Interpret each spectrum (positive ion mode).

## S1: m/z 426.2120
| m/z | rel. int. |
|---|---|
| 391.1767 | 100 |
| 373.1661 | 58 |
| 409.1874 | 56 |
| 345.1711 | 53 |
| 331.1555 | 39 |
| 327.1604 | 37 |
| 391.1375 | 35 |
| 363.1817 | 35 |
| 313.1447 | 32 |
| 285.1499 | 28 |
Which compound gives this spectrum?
Likely formula C21H28O8 ([M+NH4]+, ion C21H32NO8+). It comes off at 367 s.

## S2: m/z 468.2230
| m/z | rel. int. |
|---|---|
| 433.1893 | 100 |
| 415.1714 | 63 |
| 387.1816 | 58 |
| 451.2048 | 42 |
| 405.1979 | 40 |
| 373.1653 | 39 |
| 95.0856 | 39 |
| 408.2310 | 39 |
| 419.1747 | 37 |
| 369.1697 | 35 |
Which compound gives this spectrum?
Ion formula C23H34NO9+; adduct and structure open. Estimated probability 0.99. It comes off at 373 s.
Assigned peaks: 387.1816 C22H27O6+ (loss of CH7NO3); 373.1653 C21H25O6+ (loss of C2H9NO3); 369.1697 C22H25O5+ (loss of CH9NO4); 95.0856 C7H11+

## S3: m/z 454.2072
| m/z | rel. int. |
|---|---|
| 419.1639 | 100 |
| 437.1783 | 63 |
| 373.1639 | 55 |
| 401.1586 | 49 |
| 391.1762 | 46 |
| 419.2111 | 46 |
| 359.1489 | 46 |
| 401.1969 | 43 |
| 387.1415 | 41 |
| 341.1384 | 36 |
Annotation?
Likely formula C22H28O9 ([M+NH4]+, ion C22H32NO9+). Estimated probability 0.95. It comes off at 378 s.
Assigned peaks: 391.1762 C21H27O7+ (loss of CH5NO2); 373.1639 C21H25O6+ (loss of CH7NO3); 359.1489 C20H23O6+ (loss of C2H9NO3); 341.1384 C20H21O5+

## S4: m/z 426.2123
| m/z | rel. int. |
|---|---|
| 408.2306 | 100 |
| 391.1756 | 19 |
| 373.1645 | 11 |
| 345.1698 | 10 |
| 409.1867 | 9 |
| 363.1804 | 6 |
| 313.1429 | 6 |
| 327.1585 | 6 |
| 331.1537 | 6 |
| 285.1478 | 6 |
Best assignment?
Likely formula C21H28O8 ([M+NH4]+, ion C21H32NO8+). Much of the strong signal is not assigned to this ion. It comes off at 380 s.

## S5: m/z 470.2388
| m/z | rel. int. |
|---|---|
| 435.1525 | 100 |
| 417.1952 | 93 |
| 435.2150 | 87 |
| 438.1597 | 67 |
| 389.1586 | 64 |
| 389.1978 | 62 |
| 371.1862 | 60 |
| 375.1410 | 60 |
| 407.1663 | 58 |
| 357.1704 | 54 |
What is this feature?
Ion formula C23H36NO9+; adduct and structure open. It comes off at 380 s.

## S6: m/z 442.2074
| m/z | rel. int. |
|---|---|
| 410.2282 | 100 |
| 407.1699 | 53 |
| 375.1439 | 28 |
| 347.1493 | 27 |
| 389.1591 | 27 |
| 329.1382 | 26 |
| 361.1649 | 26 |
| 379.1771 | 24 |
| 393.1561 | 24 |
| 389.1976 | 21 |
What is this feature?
Likely formula C21H28O9 ([M+NH4]+, ion C21H32NO9+). Estimated probability 0.96. It comes off at 382 s.
Assigned peaks: 407.1699 C21H27O8+ (loss of H2O + NH3); 389.1591 C21H25O7+ (loss of 2 H2O + NH3); 375.1439 C20H23O7+ (loss of CH9NO2); 361.1649 C20H25O6+ (loss of CH7NO3); 347.1493 C19H23O6+ (loss of C2H9NO3); 329.1382 C19H21O5+

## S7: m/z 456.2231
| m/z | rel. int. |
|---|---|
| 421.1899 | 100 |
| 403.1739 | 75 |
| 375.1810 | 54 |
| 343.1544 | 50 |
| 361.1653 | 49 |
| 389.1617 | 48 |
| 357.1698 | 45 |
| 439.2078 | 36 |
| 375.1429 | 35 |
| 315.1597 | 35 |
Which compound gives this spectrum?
Ion formula C22H34NO9+; adduct and structure open. Estimated probability 1.00. It comes off at 382 s.
Assigned peaks: 375.1810 C21H27O6+ (loss of CH7NO3); 361.1653 C20H25O6+ (loss of C2H9NO3); 357.1698 C21H25O5+ (loss of CH9NO4); 343.1544 C20H23O5+; 315.1597 C19H23O4+

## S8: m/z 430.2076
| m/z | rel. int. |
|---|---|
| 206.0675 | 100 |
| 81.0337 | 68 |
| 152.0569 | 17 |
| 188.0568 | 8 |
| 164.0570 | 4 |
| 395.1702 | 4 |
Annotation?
Ion formula C20H32NO9+; adduct and structure open. This scan alone may not settle the call. It comes off at 383 s.

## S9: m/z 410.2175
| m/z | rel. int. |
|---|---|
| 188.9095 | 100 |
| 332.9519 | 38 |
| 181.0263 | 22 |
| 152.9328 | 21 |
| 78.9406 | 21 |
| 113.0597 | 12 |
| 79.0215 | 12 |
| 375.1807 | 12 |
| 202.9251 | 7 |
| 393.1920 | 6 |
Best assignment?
Ion formula probably C21H32NO7+. Much of the strong signal is not assigned to this ion. It comes off at 385 s.

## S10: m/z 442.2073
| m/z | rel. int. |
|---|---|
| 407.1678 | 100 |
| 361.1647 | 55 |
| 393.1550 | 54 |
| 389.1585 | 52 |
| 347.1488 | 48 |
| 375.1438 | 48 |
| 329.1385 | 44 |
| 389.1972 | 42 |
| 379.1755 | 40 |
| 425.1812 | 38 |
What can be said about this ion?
Likely formula C21H28O9 ([M+NH4]+, ion C21H32NO9+). Estimated probability 0.98. It comes off at 388 s.
Assigned peaks: 425.1812 C21H29O9+ (loss of NH3); 393.1550 C20H25O8+ (loss of CH7NO); 379.1755 C20H27O7+ (loss of CH5NO2); 375.1438 C20H23O7+ (loss of CH9NO2); 361.1647 C20H25O6+ (loss of CH7NO3); 347.1488 C19H23O6+ (loss of C2H9NO3); 329.1385 C19H21O5+

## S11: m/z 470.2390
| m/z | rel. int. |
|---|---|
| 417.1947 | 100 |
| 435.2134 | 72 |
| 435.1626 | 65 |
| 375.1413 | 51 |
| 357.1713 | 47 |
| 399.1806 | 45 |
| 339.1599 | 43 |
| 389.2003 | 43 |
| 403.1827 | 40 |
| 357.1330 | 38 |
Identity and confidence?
Ion formula C23H36NO9+; adduct and structure open. This scan alone may not settle the call. It comes off at 389 s.

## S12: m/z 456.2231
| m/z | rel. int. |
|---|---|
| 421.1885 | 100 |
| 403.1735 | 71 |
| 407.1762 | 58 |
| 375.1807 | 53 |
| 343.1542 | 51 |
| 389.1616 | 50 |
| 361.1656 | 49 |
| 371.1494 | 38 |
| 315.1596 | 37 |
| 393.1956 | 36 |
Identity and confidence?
Likely formula C22H30O9 ([M+NH4]+, ion C22H34NO9+). Estimated probability 0.94. It comes off at 389 s.
Assigned peaks: 375.1807 C21H27O6+ (loss of CH7NO3); 371.1494 C21H23O6+ (loss of CH11NO3); 361.1656 C20H25O6+ (loss of C2H9NO3); 343.1542 C20H23O5+; 315.1596 C19H23O4+

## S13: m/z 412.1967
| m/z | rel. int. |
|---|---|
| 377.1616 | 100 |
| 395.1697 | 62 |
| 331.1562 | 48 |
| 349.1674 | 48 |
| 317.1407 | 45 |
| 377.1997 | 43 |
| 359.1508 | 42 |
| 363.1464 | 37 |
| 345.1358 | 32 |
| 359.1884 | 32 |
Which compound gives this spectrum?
Ion formula C20H30NO8+; adduct and structure open. This scan alone may not settle the call. It comes off at 393 s.

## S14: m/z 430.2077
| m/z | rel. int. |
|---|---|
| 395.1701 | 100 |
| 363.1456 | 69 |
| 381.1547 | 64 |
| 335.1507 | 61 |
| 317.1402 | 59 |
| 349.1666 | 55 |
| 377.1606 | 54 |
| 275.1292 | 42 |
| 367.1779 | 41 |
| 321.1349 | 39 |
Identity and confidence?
Likely formula C20H28O9 ([M+NH4]+, ion C20H32NO9+). It comes off at 396 s.

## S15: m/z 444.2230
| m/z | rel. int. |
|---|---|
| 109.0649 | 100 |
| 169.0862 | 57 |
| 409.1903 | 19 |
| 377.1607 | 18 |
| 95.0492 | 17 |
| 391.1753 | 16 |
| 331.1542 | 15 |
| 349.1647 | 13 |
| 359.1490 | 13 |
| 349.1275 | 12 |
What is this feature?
Likely formula C21H30O9 ([M+NH4]+, ion C21H34NO9+). Estimated probability 0.89. It comes off at 401 s.
Assigned peaks: 391.1753 C21H27O7+ (loss of 2 H2O + NH3); 377.1607 C20H25O7+ (loss of CH9NO2); 359.1490 C20H23O6+ (loss of CH11NO3); 349.1647 C19H25O6+ (loss of C2H9NO3); 331.1542 C19H23O5+; 169.0862 C9H13O3+; 109.0649 C7H9O+; 95.0492 C6H7O+

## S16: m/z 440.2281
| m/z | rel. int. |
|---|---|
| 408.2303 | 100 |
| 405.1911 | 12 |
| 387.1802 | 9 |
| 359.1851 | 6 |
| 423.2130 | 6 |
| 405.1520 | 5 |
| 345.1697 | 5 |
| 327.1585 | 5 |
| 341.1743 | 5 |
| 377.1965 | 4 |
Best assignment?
Ion formula C22H34NO8+; adduct and structure open. This scan alone may not settle the call. Much of the strong signal is not assigned to this ion. It comes off at 407 s.

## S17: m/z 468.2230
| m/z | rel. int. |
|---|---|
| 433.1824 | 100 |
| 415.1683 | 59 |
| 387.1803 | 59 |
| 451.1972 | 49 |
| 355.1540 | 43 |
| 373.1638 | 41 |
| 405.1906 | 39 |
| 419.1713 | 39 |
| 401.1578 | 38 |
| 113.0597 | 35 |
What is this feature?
Ion formula C23H34NO9+; adduct and structure open. Estimated probability 1.00. It comes off at 408 s.
Assigned peaks: 451.1972 C23H31O9+ (loss of NH3); 419.1713 C22H27O8+ (loss of CH7NO); 405.1906 C22H29O7+ (loss of CH5NO2); 387.1803 C22H27O6+ (loss of CH7NO3); 355.1540 C21H23O5+; 113.0597 C6H9O2+

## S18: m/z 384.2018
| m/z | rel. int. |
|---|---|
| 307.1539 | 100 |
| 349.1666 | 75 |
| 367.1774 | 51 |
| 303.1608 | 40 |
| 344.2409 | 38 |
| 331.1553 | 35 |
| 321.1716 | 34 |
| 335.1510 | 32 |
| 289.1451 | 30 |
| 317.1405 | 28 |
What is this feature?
Likely formula C19H26O7 ([M+NH4]+, ion C19H30NO7+). It comes off at 415 s.

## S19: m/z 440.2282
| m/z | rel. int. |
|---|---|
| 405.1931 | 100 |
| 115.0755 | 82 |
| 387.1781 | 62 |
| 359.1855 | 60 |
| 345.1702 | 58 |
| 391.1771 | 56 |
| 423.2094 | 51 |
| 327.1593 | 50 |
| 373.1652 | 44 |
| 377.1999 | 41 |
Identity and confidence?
Likely formula C22H30O8 ([M+NH4]+, ion C22H34NO8+). Estimated probability 0.96. It comes off at 429 s.
Assigned peaks: 373.1652 C21H25O6+ (loss of CH9NO2); 359.1855 C21H27O5+ (loss of CH7NO3); 345.1702 C20H25O5+ (loss of C2H9NO3); 327.1593 C20H23O4+; 115.0755 C6H11O2+

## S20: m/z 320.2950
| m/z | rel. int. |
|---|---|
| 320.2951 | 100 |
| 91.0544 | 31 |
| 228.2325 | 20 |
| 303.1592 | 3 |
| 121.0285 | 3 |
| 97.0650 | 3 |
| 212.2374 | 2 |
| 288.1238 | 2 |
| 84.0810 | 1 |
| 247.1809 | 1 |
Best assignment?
Ion formula probably C21H38NO+. This spectrum alone may not be enough to confirm it. Estimated probability 0.56. It comes off at 430 s.
Assigned peaks: 320.2951 C21H38NO+ precursor; 228.2325 C14H30NO+ (loss of C7H8); 212.2374 C14H30N+; 97.0650 C6H9O+; 91.0544 C7H7+; 84.0810 C5H10N+

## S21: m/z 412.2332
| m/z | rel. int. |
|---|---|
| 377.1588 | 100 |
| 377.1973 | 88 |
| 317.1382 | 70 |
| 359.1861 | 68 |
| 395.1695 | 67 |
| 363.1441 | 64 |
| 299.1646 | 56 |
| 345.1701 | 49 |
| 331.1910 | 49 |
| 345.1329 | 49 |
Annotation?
Likely formula C21H30O7 ([M+NH4]+, ion C21H34NO7+). Estimated probability 0.96. It comes off at 434 s.
Assigned peaks: 377.1973 C21H29O6+ (loss of H2O + NH3); 359.1861 C21H27O5+ (loss of 2 H2O + NH3); 345.1701 C20H25O5+ (loss of CH9NO2); 331.1910 C20H27O4+ (loss of CH7NO3); 317.1382 C18H21O5+ (loss of C3H13NO2); 299.1646 C19H23O3+

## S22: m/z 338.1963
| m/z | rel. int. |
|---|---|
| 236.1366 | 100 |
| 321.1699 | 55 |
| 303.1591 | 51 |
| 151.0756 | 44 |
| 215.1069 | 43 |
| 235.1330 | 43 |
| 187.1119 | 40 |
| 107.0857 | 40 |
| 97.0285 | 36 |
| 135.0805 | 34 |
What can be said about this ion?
Neutral losses: NH3 to 321.1699, H2O + NH3 to 303.1591. Small ions: 151.0756 C9H11O2+, 135.0805 C9H11O+, 107.0857 C8H11+, 97.0285 C5H5O2+. No confident formula. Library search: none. It comes off at 440 s.

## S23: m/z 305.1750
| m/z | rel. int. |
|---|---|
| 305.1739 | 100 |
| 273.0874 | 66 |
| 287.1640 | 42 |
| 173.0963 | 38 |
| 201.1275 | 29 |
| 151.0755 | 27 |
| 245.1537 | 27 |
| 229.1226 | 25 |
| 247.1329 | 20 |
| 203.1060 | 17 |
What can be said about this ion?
Ion formula C18H25O4+; adduct and structure open. Estimated probability 1.00. It comes off at 443 s.
Assigned peaks: 305.1739 C18H25O4+ precursor; 287.1640 C18H23O3+ (loss of H2O); 247.1329 C15H19O3+ (loss of C3H6O); 245.1537 C16H21O2+ (loss of C2H4O2); 229.1226 C15H17O2+ (loss of C3H8O2); 203.1060 C13H15O2+; 201.1275 C14H17O+; 173.0963 C12H13O+; 151.0755 C9H11O2+

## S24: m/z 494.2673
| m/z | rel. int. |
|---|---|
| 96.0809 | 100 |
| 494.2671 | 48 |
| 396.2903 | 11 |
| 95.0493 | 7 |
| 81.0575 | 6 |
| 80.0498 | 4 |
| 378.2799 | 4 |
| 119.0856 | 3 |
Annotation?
Neutral losses: H3PO4 to 396.2903. Tentative formulas, best first: C26H41NO6P+, score 0.83. Top candidate: [M+H]+ of C26H40NO6P. If C26H41NO6P+: main product ions: 396.2903 C26H38NO2+, 96.0809 C6H10N+, 95.0493 C6H7O+. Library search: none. It comes off at 452 s.

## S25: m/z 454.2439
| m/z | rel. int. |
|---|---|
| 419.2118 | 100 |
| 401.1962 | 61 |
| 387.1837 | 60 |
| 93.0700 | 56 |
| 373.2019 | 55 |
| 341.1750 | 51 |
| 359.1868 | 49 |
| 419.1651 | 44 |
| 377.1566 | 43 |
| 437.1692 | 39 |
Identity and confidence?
Likely formula C23H32O8 ([M+NH4]+, ion C23H36NO8+). Estimated probability 0.96. It comes off at 452 s.
Assigned peaks: 401.1962 C23H29O6+ (loss of 2 H2O + NH3); 373.2019 C22H29O5+ (loss of CH7NO3); 341.1750 C21H25O4+; 93.0700 C7H9+

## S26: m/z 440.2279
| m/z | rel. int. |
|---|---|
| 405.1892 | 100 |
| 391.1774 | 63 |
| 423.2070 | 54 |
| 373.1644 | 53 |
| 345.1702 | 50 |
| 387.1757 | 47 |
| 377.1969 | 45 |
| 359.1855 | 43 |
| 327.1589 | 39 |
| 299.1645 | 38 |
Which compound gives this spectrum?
Ion formula C22H34NO8+; adduct and structure open. Estimated probability 1.00. It comes off at 455 s.
Assigned peaks: 377.1969 C21H29O6+ (loss of CH5NO2); 373.1644 C21H25O6+ (loss of CH9NO2); 359.1855 C21H27O5+ (loss of CH7NO3); 345.1702 C20H25O5+ (loss of C2H9NO3); 327.1589 C20H23O4+; 299.1645 C19H23O3+

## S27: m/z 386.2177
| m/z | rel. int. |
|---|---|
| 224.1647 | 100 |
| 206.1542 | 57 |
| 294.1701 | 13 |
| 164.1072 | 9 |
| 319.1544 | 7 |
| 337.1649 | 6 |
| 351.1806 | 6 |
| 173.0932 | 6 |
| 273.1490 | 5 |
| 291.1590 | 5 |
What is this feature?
Likely formula C19H31NO7 ([M+H]+, ion C19H32NO7+). Estimated probability 0.90. It comes off at 458 s.
Assigned peaks: 351.1806 C19H27O6+ (loss of H2O + NH3); 337.1649 C18H25O6+ (loss of CH7NO); 319.1544 C18H23O5+ (loss of CH9NO2); 294.1701 C16H24NO4+ (loss of C3H8O3); 291.1590 C17H23O4+ (loss of C2H9NO3); 273.1490 C17H21O3+; 224.1647 C13H22NO2+; 206.1542 C13H20NO+; 164.1072 C10H14NO+

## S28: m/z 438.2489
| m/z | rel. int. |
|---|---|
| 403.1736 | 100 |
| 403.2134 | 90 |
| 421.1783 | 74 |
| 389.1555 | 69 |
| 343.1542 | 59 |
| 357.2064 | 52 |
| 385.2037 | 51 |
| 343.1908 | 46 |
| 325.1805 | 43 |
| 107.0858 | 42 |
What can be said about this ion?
Likely formula C23H32O7 ([M+NH4]+, ion C23H36NO7+). Estimated probability 0.95. It comes off at 460 s.
Assigned peaks: 357.2064 C22H29O4+ (loss of CH7NO3); 343.1908 C21H27O4+ (loss of C2H9NO3); 343.1542 C20H23O5+ (loss of C3H13NO2); 325.1805 C21H25O3+; 107.0858 C8H11+

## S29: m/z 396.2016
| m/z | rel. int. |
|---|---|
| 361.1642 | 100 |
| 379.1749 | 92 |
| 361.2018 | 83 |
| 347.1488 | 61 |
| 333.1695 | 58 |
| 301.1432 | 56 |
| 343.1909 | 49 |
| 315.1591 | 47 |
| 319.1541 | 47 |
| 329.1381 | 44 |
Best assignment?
Likely formula C20H26O7 ([M+NH4]+, ion C20H30NO7+). This scan alone may not settle the call. Estimated probability 0.93. It comes off at 460 s.
Assigned peaks: 379.1749 C20H27O7+ (loss of NH3); 361.1642 C20H25O6+ (loss of H2O + NH3); 347.1488 C19H23O6+ (loss of CH7NO); 333.1695 C19H25O5+ (loss of CH5NO2); 329.1381 C19H21O5+ (loss of CH9NO2); 319.1541 C18H23O5+ (loss of C2H7NO2); 315.1591 C19H23O4+ (loss of CH7NO3); 301.1432 C18H21O4+ (loss of C2H9NO3)

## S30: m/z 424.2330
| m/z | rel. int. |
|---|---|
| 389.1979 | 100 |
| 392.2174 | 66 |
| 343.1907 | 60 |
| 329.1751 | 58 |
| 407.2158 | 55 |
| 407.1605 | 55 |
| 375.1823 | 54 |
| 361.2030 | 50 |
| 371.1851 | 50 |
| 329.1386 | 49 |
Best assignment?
Likely formula C22H30O7 ([M+NH4]+, ion C22H34NO7+). Estimated probability 0.95. It comes off at 471 s.
Assigned peaks: 371.1851 C22H27O5+ (loss of 2 H2O + NH3); 343.1907 C21H27O4+ (loss of CH7NO3); 329.1751 C20H25O4+ (loss of C2H9NO3); 329.1386 C19H21O5+ (loss of C3H13NO2)

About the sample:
Source given for the study: Ocean Environmental Samples
Instrument: Q Exactive
Sample: method: Q Exactive LC-MS
Data set: 220420 PlumesBlooms EnvMetabOrbi
Accession: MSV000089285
